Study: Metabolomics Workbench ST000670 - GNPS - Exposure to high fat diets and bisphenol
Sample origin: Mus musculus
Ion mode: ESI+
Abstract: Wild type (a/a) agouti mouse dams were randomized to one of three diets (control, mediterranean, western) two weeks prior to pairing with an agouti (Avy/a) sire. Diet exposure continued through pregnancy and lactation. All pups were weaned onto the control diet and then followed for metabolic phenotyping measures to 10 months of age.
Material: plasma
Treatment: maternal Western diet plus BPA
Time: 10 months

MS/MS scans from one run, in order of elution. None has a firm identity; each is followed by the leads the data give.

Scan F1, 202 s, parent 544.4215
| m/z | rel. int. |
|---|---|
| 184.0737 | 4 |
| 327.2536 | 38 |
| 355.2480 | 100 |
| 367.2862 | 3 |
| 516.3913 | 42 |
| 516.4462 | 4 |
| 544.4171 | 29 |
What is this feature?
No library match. Ranked ion formulas (unconfirmed): C30H58NO7+ 0.73. If C30H58NO7+: main product ions: 516.3913 C28H54NO7+, 355.2480 C20H35O5+, 327.2536 C19H35O4+. Precursor loses C2H4 to 516.3913.

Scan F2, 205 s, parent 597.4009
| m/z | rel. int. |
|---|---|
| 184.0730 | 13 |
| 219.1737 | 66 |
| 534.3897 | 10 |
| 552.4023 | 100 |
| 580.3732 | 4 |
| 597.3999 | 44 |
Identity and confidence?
Ion formula probably C34H53N4O5+. Another ion of the same compound would help confirm this. (p = 0.60).
Annotated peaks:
  219.1737: C15H23O+
  552.4023: C33H52N4O3+•
  597.3999: C34H53N4O5+ (precursor)

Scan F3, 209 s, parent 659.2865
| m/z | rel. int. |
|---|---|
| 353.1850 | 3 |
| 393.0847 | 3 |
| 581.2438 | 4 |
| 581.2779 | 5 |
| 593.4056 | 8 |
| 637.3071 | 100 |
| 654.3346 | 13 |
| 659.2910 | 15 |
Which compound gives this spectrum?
Ion formula probably C33H50NaO8P2+. Some main peaks are unassigned, so the spectrum may be mixed.
